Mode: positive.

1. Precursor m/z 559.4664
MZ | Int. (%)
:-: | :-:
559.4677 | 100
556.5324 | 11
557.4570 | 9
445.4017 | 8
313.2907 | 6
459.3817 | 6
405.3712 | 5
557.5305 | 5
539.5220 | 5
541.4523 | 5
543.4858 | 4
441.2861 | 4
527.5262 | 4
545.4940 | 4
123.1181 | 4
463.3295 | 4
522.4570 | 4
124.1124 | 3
Low-mass fragments fit 124.1124 C8H14N+. It comes off at 780 s.

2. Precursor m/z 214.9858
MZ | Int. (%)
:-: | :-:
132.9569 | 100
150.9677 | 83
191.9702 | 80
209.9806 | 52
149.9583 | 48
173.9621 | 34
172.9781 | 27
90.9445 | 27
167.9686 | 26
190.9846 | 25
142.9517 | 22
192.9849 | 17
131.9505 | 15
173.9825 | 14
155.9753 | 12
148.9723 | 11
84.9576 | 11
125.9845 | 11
Reads as inorganic or metal-containing ion. Confidence 0.80. It comes off at 900 s.

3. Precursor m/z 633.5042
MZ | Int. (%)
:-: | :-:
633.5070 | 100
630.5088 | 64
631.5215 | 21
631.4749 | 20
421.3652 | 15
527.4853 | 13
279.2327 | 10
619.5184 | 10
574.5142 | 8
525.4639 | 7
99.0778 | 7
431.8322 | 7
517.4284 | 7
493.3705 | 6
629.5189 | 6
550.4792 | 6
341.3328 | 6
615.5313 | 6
Not annotated. It comes off at 779 s.

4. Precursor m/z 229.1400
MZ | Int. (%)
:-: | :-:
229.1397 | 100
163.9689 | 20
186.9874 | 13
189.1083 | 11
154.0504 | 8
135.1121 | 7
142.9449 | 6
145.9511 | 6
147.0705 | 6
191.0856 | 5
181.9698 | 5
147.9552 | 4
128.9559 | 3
Low-mass fragments fit 135.1121 C5H15N2O2+. It comes off at 807 s.

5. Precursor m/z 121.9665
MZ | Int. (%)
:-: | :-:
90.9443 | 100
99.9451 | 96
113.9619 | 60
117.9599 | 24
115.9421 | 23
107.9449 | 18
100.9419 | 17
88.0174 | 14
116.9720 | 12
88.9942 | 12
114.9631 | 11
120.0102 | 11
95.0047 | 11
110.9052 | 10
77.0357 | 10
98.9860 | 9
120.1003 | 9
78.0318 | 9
Reads as inorganic or metal-containing ion. Confidence 0.80. It comes off at 900 s.

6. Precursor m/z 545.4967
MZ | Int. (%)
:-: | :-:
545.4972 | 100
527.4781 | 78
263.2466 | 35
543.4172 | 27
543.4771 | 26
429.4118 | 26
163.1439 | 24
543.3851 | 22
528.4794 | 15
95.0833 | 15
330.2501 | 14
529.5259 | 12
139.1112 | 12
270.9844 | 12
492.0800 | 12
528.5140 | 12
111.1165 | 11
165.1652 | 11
Low-mass fragments fit 111.1165 C8H15+. It comes off at 832 s.

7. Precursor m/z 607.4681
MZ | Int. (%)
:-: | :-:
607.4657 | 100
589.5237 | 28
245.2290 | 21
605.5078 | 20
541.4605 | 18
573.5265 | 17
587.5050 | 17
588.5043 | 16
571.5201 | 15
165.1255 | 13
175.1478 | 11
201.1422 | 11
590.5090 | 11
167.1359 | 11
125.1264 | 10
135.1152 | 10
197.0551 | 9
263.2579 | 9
Best ion formula, uncertain: C38H64NaO4+. Another ion of the same compound would help confirm this. Much of the strong signal is not assigned to this ion. It comes off at 800 s.

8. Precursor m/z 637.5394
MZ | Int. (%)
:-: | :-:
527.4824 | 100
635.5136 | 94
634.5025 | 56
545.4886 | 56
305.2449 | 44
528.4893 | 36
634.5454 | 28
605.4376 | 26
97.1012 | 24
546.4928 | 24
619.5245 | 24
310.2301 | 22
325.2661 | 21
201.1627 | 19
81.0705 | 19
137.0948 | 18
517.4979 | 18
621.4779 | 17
Best ion formula, uncertain: C39H73O6+. It comes off at 791 s.

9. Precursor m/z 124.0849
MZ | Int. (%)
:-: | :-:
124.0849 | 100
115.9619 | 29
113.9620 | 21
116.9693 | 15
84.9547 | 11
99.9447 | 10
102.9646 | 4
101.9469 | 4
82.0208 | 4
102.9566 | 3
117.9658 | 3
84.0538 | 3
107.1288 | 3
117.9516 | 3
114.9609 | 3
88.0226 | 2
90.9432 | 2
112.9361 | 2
Reads as inorganic or metal-containing ion. Confidence 0.80. It comes off at 882 s.

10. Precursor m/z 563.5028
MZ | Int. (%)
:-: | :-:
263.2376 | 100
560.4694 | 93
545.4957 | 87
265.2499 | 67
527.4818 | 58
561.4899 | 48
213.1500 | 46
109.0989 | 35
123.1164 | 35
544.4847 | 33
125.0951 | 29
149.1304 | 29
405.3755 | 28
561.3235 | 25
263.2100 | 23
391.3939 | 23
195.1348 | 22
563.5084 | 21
Composition C36H67O4+; not identified further. It comes off at 785 s.

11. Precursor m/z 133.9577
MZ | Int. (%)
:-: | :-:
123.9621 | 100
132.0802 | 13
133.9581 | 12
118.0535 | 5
Reads as inorganic or metal-containing ion. This scan alone may not settle the call. Confidence 0.68. It comes off at 844 s.

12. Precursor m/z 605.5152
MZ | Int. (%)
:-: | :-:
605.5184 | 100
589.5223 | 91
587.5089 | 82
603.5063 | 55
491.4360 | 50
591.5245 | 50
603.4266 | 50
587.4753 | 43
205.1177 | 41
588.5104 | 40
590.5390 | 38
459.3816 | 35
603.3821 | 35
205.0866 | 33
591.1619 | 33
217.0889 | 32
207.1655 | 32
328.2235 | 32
Unassigned. It comes off at 797 s.

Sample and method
Organism: Mus musculus
Acquired on: maXis
Study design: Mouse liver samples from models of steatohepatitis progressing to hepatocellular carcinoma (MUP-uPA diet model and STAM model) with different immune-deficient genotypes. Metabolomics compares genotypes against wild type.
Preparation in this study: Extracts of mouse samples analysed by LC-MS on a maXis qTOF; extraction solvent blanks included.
Run details: genotype: Iga knockout; model: MUP-uPA
Title: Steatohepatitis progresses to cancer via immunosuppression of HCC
